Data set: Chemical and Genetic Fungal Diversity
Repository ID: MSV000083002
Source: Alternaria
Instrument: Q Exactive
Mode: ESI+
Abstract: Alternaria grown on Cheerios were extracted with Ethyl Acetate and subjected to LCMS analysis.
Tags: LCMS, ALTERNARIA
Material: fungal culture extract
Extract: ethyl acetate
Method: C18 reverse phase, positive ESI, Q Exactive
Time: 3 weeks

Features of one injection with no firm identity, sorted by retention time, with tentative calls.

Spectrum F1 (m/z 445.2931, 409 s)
dominant (over 20%): 69.0699 [C5H9+], 145.0758, 285.1844 [C19H25O2+], 427.2843 [C27H39O4+]. intermediate (5 to 20%): 57.0695 [C4H9+], 67.0542 [C5H7+], 81.0698 [C6H9+], 83.0854 [C6H11+], 85.0647 [C5H9O+], 95.0854 [C7H11+], 107.0854 [C8H11+], 113.0595 [C6H9O2+], 132.0442, 147.1165 [C11H15+], 150.0547, 267.1740 [C19H23O+], 274.1789, 286.1878, 369.2414 [C24H33O3+], 427.1002, 427.3282, 445.2911 [precursor].
Interpretation: C27H41O5+; most likely C27H40O5 as [M+H]+. No structure assigned. Likely class: Steroids and steroid derivatives. A better scan would help confirm this.

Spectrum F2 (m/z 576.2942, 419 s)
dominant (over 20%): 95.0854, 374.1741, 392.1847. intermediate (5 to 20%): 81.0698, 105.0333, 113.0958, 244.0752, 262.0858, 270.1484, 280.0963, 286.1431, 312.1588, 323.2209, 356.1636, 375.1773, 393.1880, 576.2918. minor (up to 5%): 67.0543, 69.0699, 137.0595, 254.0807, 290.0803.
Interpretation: Ranked ion formulas (unconfirmed): C34H42NO7+, score 0.67. Under C34H42NO7+: fragments: 392.1847 C24H26NO4+, 374.1741 C24H24NO3+, 356.1636 C24H22NO2+, 323.2209 C19H31O4+, 312.1588 C19H22NO3+, 286.1431 C17H20NO3+, 280.0963 C17H14NO3+, 270.1484 C17H20NO2+, 262.0858 C17H12NO2+, 254.0807 C15H12NO3+, 244.0752 C17H10NO+, 137.0595 C8H9O2+, 113.0958 C7H13O+, 105.0333 C7H5O+, 95.0854 C7H11+, 81.0698 C6H9+, 67.0543 C5H7+. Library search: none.

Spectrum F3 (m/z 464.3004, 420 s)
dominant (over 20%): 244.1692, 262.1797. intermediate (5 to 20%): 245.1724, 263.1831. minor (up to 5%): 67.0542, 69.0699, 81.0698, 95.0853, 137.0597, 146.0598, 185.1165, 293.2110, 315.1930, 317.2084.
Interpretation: Ranked ion formulas (unconfirmed): C26H42NO6+, score 0.44. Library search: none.

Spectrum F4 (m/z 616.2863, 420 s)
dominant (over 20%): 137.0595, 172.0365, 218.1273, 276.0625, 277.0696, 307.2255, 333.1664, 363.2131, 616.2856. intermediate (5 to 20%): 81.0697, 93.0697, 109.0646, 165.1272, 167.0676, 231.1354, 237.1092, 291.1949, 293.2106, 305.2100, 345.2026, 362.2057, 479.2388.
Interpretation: Small ions: 165.1272 C11H17O+, 137.0595 C8H9O2+, 109.0646 C7H9O+, 93.0697 C7H9+, 81.0697 C6H9+. Ranked ion formulas (unconfirmed): C34H43NNaO8+, score 0.13. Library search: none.

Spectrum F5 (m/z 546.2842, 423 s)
dominant (over 20%): 71.0855 [C5H11+], 81.0334 [C5H5O+], 83.0854 [C6H11+], 89.0595, 91.0541 [C7H7+], 95.0490 [C6H7O+], 105.0333 [C7H5O+], 133.0857, 165.1271 [C11H17O+], 236.0702 [C15H10NO2+], 254.0807 [C15H12NO3+], 364.1536 [C22H22NO4+]. intermediate (5 to 20%): 55.0545 [C4H7+], 67.0542 [C5H7+], 79.0541 [C6H7+], 81.0697 [C6H9+], 83.0490 [C5H7O+], 95.0853 [C7H11+], 107.0853 [C8H11+], 121.0646 [C8H9O+], 147.1165 [C11H15+], 346.1428 [C22H20NO3+].
Interpretation: Tentative composition C33H40NO6+.

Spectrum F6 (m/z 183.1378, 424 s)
dominant (over 20%): 71.0127 [C3H3O2+], 125.0595 [C7H9O2+], 139.0751 [C8H11O2+], 183.1376 [precursor]. intermediate (5 to 20%): 55.0545 [C4H7+], 57.0701 [C4H9+], 67.0542 [C5H7+], 68.9971 [C3HO2+], 69.0699 [C5H9+], 81.0698 [C6H9+], 95.0854 [C7H11+], 99.0439 [C5H7O2+], 113.0595 [C6H9O2+], 127.0751 [C7H11O2+], 141.0544, 142.0496, 166.0858, 167.0700. minor (up to 5%): 93.0697 [C7H9+], 97.0647 [C6H9O+], 113.9635, 142.0860.
Interpretation: C11H19O2+; most likely C11H18O2 as [M+H]+. No structure assigned.
Ranked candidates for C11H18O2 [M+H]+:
- 2-hexyl-2,3-dihydropyran-4-one, CCCCCCC1CC(=O)C=CO1, p=0.18
- 4-hexyl-3-hydroxycyclopent-2-en-1-one, CCCCCCC1CC(=O)C=C1O, p=0.04
- 3-methyl-2-pentyl-2,3-dihydropyran-4-one, CCCCCC1OC=CC(=O)C1C, p=0.04
- 2-methyl-2-pentyl-3H-pyran-4-one, CCCCCC1(C)CC(=O)C=CO1, p=0.04
- other, p=0.70

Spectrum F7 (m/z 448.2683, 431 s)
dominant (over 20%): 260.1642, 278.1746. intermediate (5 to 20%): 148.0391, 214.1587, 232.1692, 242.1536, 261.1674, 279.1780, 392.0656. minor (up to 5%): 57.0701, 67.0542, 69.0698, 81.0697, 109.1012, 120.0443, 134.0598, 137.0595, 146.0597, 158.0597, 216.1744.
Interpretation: Ranked ion formulas (unconfirmed): C25H38NO6+, score 0.63. Under C25H38NO6+: fragments: 278.1746 C16H24NO3+, 260.1642 C16H22NO2+, 242.1536 C16H20NO+, 232.1692 C15H22NO+, 214.1587 C15H20N+, 148.0391 C8H6NO2+. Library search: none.

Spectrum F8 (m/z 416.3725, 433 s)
dominant (over 20%): 60.0446 [C2H6NO+], 282.2786 [C18H36NO+], 300.2891 [C18H38NO2+], 398.2689, 416.3725 [precursor]. intermediate (5 to 20%): 69.0699 [C5H9+], 71.0855 [C5H11+], 74.0600 [C3H8NO+], 81.0698 [C6H9+], 83.0854 [C6H11+], 95.0854 [C7H11+], 99.0803 [C6H11O+], 119.0854 [C9H11+], 134.0963 [C9H12N+], 156.1016 [C8H14NO2+], 158.1174 [C8H16NO2+], 200.0914, 264.2683, 297.2784 [C19H37O2+], 318.2994 [C18H40NO3+], 380.2580, 398.3599.
Interpretation: A weak lead: Cer 24:0;O3, C24H49NO4, [M+H]+.

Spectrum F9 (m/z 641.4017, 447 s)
dominant (over 20%): 641.3998 [precursor]. intermediate (5 to 20%): 135.0802 [C9H11O+], 191.1062 [C12H15O2+], 277.2155 [C18H29O2+], 293.2106 [C18H29O3+], 313.1768 [C18H26NaO3+], 315.1920 [C18H28NaO3+], 349.1979 [C18H30NaO5+], 623.3853. minor (up to 5%): 67.0542 [C5H7+], 81.0697 [C6H9+], 95.0854 [C7H11+], 109.1011 [C8H13+], 125.0960 [C8H13O+], 173.1170 [C9H17O3+], 189.1118 [C9H17O4+], 294.2141, 295.2261 [C18H31O3+], 331.1888 [C20H27O4+], 333.2030 [C18H30NaO4+], 351.2141 [C18H32NaO5+], 363.1764 [C18H28NaO6+].
Interpretation: Tentative composition C36H58NaO8+.

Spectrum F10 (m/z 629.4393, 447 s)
dominant (over 20%): 335.2186 [C18H32NaO4+], 351.2130 [C18H32NaO5+], 629.4363 [precursor]. intermediate (5 to 20%): 60.0446, 81.0698 [C6H9+], 317.2080 [C18H30NaO3+], 333.2023 [C18H30NaO4+], 336.2221, 340.3202, 349.1980 [C18H30NaO5+], 350.2010, 353.2288 [C18H34NaO5+], 611.4257 [C36H60NaO6+]. minor (up to 5%): 95.0853 [C7H11+], 102.0912, 123.1164 [C9H15+], 137.0596 [C8H9O2+], 138.0912, 283.2625 [C18H35O2+], 318.2996, 331.1876 [C18H28NaO4+], 612.4312.
Interpretation: Tentative composition C36H62NaO7+.

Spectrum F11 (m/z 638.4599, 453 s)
dominant (over 20%): 74.0599, 254.2109 [C15H28NO2+], 619.5018. intermediate (5 to 20%): 81.0698 [C6H9+], 95.0854 [C7H11+], 97.1010 [C7H13+], 109.1010 [C8H13+], 125.0959 [C8H13O+], 137.0595 [C8H9O2+], 154.1224 [C9H16NO+], 255.2131, 284.2214 [C16H30NO3+], 293.2105 [C18H29O3+], 294.2425 [C18H32NO2+], 315.1923, 329.1714, 330.2994 [C19H40NO3+], 448.3768 [C28H50NO3+], 585.4140 [C36H57O6+], 603.4267, 620.5082, 621.3669.
Interpretation: Tentative composition C36H64NO8+. This ion alone may not settle the call.

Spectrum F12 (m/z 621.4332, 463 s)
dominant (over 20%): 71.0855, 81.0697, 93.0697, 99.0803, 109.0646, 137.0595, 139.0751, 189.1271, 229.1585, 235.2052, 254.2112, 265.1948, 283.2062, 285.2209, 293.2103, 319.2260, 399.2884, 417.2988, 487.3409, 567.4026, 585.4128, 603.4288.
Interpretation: Mass differences fit 2 H2O to 585.4128, 3 H2O to 567.4026. Small ions: 139.0751 C8H11O2+, 137.0595 C8H9O2+, 109.0646 C7H9O+, 99.0803 C6H11O+, 93.0697 C7H9+, 81.0697 C6H9+, 71.0855 C5H11+. Formula: undetermined. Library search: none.

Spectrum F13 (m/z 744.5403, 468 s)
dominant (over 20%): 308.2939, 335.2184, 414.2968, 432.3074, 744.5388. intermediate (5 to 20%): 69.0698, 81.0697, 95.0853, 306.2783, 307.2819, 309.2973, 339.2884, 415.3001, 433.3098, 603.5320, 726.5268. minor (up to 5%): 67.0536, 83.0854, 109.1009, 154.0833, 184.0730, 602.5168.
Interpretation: Small ions: 95.0853 C7H11+, 81.0697 C6H9+, 69.0698 C5H9+. Formula: undetermined. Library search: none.

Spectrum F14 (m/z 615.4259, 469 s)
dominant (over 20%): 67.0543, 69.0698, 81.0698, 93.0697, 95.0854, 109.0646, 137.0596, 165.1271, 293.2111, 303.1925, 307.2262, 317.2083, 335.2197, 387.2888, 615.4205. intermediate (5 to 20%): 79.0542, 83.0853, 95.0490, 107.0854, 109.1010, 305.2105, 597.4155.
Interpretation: Mass differences fit H2O to 597.4155. Small ions: 165.1271 C11H17O+, 137.0596 C8H9O2+, 109.1010 C8H13+, 109.0646 C7H9O+, 107.0854 C8H11+, 95.0854 C7H11+, 95.0490 C6H7O+, 93.0697 C7H9+, 83.0853 C6H11+, 81.0698 C6H9+, 79.0542 C6H7+, 69.0698 C5H9+, 67.0543 C5H7+. Formula: undetermined. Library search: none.

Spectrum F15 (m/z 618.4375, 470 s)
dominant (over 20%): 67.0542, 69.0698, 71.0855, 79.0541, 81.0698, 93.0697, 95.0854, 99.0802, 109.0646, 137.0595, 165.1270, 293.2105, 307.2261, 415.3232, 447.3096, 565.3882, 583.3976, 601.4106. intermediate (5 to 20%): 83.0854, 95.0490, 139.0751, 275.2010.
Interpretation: Mass differences fit NH3 to 601.4106. Small ions: 165.1270 C11H17O+, 139.0751 C8H11O2+, 137.0595 C8H9O2+, 109.0646 C7H9O+, 99.0802 C6H11O+, 95.0854 C7H11+, 95.0490 C6H7O+, 93.0697 C7H9+, 83.0854 C6H11+, 81.0698 C6H9+, 79.0541 C6H7+, 71.0855 C5H11+, 69.0698 C5H9+, 67.0542 C5H7+. Formula: undetermined. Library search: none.

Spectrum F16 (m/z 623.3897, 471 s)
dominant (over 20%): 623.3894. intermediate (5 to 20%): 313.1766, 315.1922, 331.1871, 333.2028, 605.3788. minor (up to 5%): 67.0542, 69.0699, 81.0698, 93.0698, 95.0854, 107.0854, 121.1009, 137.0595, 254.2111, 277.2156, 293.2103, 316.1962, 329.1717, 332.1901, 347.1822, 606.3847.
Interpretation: Mass differences fit H2O to 605.3788. Small ions: 137.0595 C8H9O2+, 107.0854 C8H11+, 95.0854 C7H11+, 93.0698 C7H9+, 81.0698 C6H9+, 69.0699 C5H9+, 67.0542 C5H7+. Formula: undetermined. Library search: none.

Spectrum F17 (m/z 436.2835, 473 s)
dominant (over 20%): 418.2732 [C28H36NO2+], 419.2762. intermediate (5 to 20%): 69.0718, 436.2833 [precursor]. minor (up to 5%): 81.0719, 83.0875, 95.0877, 162.0575, 186.0575, 294.1483, 395.2932.
Interpretation: Tentative composition C28H38NO3+. This ion alone may not settle the call.

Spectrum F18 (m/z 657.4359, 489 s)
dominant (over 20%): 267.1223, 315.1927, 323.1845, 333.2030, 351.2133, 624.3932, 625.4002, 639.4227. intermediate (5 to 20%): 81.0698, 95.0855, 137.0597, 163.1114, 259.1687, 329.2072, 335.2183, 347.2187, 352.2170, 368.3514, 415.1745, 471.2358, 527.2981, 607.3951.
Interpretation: Tentative composition C39H61O8+. This ion alone may not settle the call.

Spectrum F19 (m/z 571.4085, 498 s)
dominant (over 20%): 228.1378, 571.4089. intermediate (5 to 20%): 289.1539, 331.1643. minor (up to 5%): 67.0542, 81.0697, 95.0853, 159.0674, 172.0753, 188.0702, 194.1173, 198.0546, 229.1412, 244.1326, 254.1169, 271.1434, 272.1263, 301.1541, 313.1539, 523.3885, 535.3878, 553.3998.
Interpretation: Mass differences fit 2 H2O to 535.3878. Ranked ion formulas (unconfirmed): C34H55N2O5+, score 0.80. Under C34H55N2O5+: fragment formulas: 553.3998 C34H53N2O4+, 535.3878 C34H51N2O3+, 523.3885 C33H51N2O3+, 331.1643 C18H23N2O4+, 313.1539 C18H21N2O3+, 301.1541 C17H21N2O3+, 289.1539 C16H21N2O3+, 271.1434 C16H19N2O2+, 254.1169 C16H16NO2+, 244.1326 C15H18NO2+, 228.1378 C15H18NO+, 198.0546 C12H8NO2+, 194.1173 C11H16NO2+, 188.0702 C11H10NO2+, 172.0753 C11H10NO+, 95.0853 C7H11+, 81.0697 C6H9+, 67.0542 C5H7+. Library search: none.

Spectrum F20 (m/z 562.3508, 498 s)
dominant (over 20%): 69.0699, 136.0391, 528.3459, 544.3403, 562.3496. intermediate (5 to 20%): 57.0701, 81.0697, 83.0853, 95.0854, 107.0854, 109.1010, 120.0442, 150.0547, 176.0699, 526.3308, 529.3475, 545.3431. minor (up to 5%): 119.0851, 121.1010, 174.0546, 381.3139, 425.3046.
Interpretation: Mass differences fit H2O to 544.3403, 2 H2O to 526.3308. Ranked ion formulas (unconfirmed): C35H48NO5+, score 0.88. Under C35H48NO5+: assigned ions: 544.3403 C35H46NO4+, 526.3308 C35H44NO3+, 425.3046 C28H41O3+, 381.3139 C27H41O+, 176.0699 C10H10NO2+, 174.0546 C10H8NO2+, 150.0547 C8H8NO2+, 136.0391 C7H6NO2+, 120.0442 C7H6NO+, 119.0851 C9H11+, 109.1010 C8H13+, 107.0854 C8H11+, 95.0854 C7H11+, 83.0853 C6H11+, 81.0697 C6H9+, 69.0699 C5H9+, 57.0701 C4H9+. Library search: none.

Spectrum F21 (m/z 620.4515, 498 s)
dominant (over 20%): 67.0543 [C5H7+], 69.0698 [C5H9+], 71.0855 [C5H11+], 81.0697 [C6H9+], 95.0854 [C7H11+], 99.0803 [C6H11O+], 109.0647 [C7H9O+], 137.0595 [C8H9O2+], 293.2107 [C18H29O3+], 306.2784 [C20H36NO+], 307.2821, 331.1876, 585.4139 [C36H57O6+], 603.4279. intermediate (5 to 20%): 59.0493 [C3H7O+], 83.0854 [C6H11+], 93.0696 [C7H9+], 97.1011 [C7H13+], 109.1010 [C8H13+], 125.0960 [C8H13O+], 567.4015 [C36H55O5+], 586.4173.
Interpretation: Tentative composition C36H62NO7+.

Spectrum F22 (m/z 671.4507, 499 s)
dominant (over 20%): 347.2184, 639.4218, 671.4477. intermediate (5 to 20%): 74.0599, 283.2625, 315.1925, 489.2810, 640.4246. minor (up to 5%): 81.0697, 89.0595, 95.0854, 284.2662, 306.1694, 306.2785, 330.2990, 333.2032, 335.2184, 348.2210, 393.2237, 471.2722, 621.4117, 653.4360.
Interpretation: Small ions: 95.0854 C7H11+, 89.0595 C4H9O2+, 81.0697 C6H9+, 74.0599 C3H8NO+. Formula: undetermined. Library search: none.
